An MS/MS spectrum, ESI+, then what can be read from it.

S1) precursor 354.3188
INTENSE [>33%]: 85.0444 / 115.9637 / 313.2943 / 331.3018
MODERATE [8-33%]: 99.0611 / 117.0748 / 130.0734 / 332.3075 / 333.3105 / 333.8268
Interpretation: Formula: undetermined. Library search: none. Eluted at 464 s.

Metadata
Instrument: maXis
Run type: blank
Dataset: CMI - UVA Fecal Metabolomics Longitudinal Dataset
Keywords: CMI, GNPS, Fecal, Metabolomics
